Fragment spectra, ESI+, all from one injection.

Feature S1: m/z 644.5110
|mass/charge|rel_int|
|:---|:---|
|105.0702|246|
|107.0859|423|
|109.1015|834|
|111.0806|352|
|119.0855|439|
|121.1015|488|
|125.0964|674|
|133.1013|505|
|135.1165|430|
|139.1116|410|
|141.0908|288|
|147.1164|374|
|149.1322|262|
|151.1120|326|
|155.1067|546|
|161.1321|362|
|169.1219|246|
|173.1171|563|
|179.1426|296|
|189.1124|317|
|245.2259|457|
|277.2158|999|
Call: By mass alone: 173.1171 C9H17O3+, 155.1067 C9H15O2+, 135.1165 C10H15+, 133.1013 C10H13+, 125.0964 C8H13O+, 119.0855 C9H11+, 109.1015 C8H13+, 107.0859 C8H11+. Eluted at 409 s.

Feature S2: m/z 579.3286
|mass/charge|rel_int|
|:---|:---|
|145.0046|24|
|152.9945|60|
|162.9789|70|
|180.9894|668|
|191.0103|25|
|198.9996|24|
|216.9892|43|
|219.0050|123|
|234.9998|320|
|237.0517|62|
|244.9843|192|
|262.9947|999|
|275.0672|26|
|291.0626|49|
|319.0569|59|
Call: Unknown. Eluted at 409 s.

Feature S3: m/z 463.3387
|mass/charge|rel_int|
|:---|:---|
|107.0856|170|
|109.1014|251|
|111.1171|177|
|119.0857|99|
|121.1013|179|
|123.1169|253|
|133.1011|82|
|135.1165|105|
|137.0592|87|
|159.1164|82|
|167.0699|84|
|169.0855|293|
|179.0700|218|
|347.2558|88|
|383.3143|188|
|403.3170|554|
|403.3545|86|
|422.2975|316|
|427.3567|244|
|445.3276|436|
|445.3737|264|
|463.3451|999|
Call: By mass alone: 159.1164 C12H15+, 135.1165 C10H15+, 133.1011 C10H13+, 123.1169 C9H15+, 119.0857 C9H11+, 111.1171 C8H15+, 109.1014 C8H13+, 107.0856 C8H11+. Eluted at 423 s.

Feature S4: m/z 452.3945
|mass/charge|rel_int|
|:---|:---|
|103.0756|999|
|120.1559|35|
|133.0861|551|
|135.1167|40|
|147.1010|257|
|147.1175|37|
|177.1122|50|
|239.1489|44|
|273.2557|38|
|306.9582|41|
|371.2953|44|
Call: By mass alone: 133.0861 C6H13O3+, 103.0756 C5H11O2+. Eluted at 405 s.

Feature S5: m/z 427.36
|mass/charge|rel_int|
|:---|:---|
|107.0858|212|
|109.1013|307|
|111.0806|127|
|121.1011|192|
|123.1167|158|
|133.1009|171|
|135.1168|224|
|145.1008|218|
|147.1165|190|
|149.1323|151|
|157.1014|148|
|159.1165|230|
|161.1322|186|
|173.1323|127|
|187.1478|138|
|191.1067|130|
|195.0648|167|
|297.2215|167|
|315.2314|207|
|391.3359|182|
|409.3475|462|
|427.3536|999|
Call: By mass alone: 161.1322 C12H17+, 159.1165 C12H15+, 147.1165 C11H15+, 145.1008 C11H13+, 135.1168 C10H15+, 133.1009 C10H13+, 109.1013 C8H13+, 107.0858 C8H11+. Eluted at 410 s.

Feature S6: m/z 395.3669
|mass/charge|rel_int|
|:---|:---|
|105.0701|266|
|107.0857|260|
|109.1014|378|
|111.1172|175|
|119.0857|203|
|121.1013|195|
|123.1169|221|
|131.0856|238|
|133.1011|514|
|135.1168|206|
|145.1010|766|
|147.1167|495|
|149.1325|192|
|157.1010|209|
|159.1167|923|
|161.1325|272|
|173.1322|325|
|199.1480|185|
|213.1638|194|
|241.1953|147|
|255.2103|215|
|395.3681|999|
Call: By mass alone: 173.1322 C13H17+, 161.1325 C12H17+, 159.1167 C12H15+, 147.1167 C11H15+, 145.1010 C11H13+, 133.1011 C10H13+, 109.1014 C8H13+, 105.0701 C8H9+. Eluted at 410 s.

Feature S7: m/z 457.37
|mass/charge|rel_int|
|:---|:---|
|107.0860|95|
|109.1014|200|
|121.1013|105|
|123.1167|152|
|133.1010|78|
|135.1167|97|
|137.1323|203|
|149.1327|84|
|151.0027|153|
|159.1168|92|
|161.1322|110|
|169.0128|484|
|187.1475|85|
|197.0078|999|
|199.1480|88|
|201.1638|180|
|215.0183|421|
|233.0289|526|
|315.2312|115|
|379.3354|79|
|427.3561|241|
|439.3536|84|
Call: By mass alone: 161.1322 C12H17+, 159.1168 C12H15+, 149.1327 C11H17+, 137.1323 C10H17+, 135.1167 C10H15+, 123.1167 C9H15+, 109.1014 C8H13+, 107.0860 C8H11+. Eluted at 408 s.

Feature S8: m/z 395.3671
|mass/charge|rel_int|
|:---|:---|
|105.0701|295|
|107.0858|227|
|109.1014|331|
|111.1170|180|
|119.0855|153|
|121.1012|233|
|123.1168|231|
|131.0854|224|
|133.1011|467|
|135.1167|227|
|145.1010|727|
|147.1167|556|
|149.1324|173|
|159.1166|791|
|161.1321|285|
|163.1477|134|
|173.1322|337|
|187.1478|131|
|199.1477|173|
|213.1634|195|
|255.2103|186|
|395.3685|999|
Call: By mass alone: 173.1322 C13H17+, 161.1321 C12H17+, 159.1166 C12H15+, 147.1167 C11H15+, 145.1010 C11H13+, 133.1011 C10H13+, 109.1014 C8H13+, 105.0701 C8H9+. Eluted at 422 s.

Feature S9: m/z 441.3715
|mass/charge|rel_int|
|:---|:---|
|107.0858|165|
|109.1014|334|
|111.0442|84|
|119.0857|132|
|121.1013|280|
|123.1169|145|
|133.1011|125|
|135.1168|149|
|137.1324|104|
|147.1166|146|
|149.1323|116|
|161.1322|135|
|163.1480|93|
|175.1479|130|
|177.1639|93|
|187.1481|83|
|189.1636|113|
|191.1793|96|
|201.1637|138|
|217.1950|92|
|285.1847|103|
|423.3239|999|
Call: By mass alone: 161.1322 C12H17+, 147.1166 C11H15+, 135.1168 C10H15+, 133.1011 C10H13+, 123.1169 C9H15+, 119.0857 C9H11+, 109.1014 C8H13+, 107.0858 C8H11+. Eluted at 404 s.

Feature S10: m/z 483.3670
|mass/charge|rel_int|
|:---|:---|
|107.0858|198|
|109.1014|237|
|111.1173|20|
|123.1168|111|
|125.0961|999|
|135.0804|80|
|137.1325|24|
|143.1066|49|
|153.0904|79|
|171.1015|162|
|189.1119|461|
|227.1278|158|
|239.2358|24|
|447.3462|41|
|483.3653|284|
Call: By mass alone: 171.1015 C9H15O3+, 135.0804 C9H11O+, 125.0961 C8H13O+, 123.1168 C9H15+, 109.1014 C8H13+, 107.0858 C8H11+. Eluted at 425 s.

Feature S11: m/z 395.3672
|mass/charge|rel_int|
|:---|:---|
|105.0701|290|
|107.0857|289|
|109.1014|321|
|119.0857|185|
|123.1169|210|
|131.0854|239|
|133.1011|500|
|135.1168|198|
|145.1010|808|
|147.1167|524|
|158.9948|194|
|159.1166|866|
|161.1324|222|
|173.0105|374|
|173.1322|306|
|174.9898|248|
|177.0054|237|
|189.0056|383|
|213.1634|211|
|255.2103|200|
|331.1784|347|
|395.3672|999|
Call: By mass alone: 173.1322 C13H17+, 159.1166 C12H15+, 147.1167 C11H15+, 145.1010 C11H13+, 133.1011 C10H13+, 109.1014 C8H13+, 107.0857 C8H11+, 105.0701 C8H9+. Eluted at 416 s.

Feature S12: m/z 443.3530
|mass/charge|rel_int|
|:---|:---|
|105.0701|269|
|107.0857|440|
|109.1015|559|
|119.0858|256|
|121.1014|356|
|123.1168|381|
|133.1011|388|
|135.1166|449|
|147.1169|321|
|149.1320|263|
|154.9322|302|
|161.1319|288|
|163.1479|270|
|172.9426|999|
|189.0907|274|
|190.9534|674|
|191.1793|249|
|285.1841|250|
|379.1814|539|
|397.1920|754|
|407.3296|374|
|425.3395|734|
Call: By mass alone: 163.1479 C12H19+, 161.1319 C12H17+, 147.1169 C11H15+, 135.1166 C10H15+, 133.1011 C10H13+, 123.1168 C9H15+, 109.1015 C8H13+, 107.0857 C8H11+. Eluted at 402 s.

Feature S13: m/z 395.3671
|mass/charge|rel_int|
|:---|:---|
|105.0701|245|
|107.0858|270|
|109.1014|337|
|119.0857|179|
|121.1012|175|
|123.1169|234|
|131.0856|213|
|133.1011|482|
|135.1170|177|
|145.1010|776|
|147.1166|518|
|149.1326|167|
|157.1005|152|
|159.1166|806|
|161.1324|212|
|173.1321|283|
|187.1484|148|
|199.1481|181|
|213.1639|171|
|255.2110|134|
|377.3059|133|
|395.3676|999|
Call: By mass alone: 173.1321 C13H17+, 159.1166 C12H15+, 147.1166 C11H15+, 145.1010 C11H13+, 133.1011 C10H13+, 109.1014 C8H13+, 107.0858 C8H11+, 105.0701 C8H9+. Eluted at 404 s.

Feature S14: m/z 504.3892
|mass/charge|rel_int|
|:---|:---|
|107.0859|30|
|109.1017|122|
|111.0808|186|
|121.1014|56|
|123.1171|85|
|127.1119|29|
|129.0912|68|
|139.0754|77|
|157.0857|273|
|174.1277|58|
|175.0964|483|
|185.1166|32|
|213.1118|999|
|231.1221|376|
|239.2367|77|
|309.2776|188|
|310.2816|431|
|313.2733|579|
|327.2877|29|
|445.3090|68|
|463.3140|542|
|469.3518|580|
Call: By mass alone: 174.1277 C12H16N+, 157.0857 C8H13O3+, 129.0912 C7H13O2+, 123.1171 C9H15+, 111.0808 C7H11O+, 109.1017 C8H13+. Eluted at 422 s.

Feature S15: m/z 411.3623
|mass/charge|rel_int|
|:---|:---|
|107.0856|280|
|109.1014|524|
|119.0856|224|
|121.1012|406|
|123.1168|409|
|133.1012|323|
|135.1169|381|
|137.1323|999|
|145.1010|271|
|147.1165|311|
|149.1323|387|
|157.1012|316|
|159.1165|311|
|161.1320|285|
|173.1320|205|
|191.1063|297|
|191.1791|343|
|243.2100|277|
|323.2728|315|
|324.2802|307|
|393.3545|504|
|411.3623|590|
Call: By mass alone: 159.1165 C12H15+, 157.1012 C12H13+, 149.1323 C11H17+, 137.1323 C10H17+, 135.1169 C10H15+, 133.1012 C10H13+, 123.1168 C9H15+, 109.1014 C8H13+. Eluted at 418 s.

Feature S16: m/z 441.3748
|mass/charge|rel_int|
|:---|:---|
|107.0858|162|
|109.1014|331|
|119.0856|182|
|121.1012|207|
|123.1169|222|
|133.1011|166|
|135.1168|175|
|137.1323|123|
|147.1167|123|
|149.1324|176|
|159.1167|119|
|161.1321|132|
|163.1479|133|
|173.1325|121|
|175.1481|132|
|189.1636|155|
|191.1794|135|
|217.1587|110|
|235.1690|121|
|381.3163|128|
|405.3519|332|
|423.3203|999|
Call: By mass alone: 163.1479 C12H19+, 149.1324 C11H17+, 135.1168 C10H15+, 133.1011 C10H13+, 123.1169 C9H15+, 119.0856 C9H11+, 109.1014 C8H13+, 107.0858 C8H11+. Eluted at 422 s.

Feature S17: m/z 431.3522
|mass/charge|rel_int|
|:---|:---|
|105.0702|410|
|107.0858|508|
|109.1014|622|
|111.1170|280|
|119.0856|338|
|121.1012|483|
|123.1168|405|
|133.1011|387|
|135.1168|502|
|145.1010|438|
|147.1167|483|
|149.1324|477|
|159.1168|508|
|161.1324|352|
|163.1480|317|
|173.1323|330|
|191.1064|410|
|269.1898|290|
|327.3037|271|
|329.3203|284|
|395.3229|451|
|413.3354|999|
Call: By mass alone: 159.1168 C12H15+, 149.1324 C11H17+, 147.1167 C11H15+, 145.1010 C11H13+, 135.1168 C10H15+, 109.1014 C8H13+, 107.0858 C8H11+, 105.0702 C8H9+. Eluted at 415 s.

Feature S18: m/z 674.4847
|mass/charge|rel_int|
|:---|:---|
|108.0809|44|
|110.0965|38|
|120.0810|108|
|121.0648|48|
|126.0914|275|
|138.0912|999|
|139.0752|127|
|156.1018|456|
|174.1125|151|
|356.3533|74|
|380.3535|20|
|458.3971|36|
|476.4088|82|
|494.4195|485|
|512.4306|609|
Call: By mass alone: 174.1125 C8H16NO3+, 156.1018 C8H14NO2+, 138.0912 C8H12NO+, 126.0914 C7H12NO+, 120.0810 C8H10N+. Eluted at 405 s.

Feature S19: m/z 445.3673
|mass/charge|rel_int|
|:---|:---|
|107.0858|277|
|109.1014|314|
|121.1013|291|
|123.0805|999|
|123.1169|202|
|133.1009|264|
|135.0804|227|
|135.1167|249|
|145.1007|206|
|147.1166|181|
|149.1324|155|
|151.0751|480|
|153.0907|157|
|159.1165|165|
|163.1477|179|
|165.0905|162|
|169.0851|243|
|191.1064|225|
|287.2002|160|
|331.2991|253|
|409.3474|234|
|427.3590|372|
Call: By mass alone: 145.1007 C11H13+, 135.1167 C10H15+, 135.0804 C9H11O+, 133.1009 C10H13+, 123.1169 C9H15+, 123.0805 C8H11O+, 109.1014 C8H13+, 107.0858 C8H11+. Eluted at 420 s.

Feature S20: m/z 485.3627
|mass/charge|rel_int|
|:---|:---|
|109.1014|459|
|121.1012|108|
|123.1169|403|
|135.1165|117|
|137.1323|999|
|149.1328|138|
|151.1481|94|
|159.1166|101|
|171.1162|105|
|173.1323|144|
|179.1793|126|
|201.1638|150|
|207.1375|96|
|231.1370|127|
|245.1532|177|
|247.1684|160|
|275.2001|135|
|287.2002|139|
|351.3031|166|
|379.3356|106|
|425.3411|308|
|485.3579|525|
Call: By mass alone: 173.1323 C13H17+, 171.1162 C13H15+, 159.1166 C12H15+, 149.1328 C11H17+, 137.1323 C10H17+, 135.1165 C10H15+, 123.1169 C9H15+, 109.1014 C8H13+. Eluted at 420 s.

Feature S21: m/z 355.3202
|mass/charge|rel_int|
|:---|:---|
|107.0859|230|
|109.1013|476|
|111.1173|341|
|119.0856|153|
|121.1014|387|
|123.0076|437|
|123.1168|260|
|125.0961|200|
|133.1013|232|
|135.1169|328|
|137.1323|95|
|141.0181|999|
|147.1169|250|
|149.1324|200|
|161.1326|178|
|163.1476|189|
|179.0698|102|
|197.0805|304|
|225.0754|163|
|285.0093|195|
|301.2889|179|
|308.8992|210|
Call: By mass alone: 149.1324 C11H17+, 147.1169 C11H15+, 135.1169 C10H15+, 133.1013 C10H13+, 123.1168 C9H15+, 111.1173 C8H15+, 109.1013 C8H13+, 107.0859 C8H11+. Eluted at 402 s.

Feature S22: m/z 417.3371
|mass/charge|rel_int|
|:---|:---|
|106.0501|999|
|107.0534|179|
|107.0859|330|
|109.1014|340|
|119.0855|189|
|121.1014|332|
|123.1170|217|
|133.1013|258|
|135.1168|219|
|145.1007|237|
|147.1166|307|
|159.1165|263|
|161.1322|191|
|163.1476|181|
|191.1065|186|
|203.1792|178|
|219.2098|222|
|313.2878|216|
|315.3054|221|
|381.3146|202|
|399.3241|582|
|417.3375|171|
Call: By mass alone: 159.1165 C12H15+, 147.1166 C11H15+, 145.1007 C11H13+, 135.1168 C10H15+, 133.1013 C10H13+, 109.1014 C8H13+, 107.0859 C8H11+, 106.0501 C3H8NO3+. Eluted at 402 s.

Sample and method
The study covers: Homo sapiens, Felis catus
Acquired on: qExactive
This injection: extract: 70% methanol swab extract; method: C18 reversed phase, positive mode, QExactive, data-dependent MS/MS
Dataset: Fermentation Festival Samples GNPS
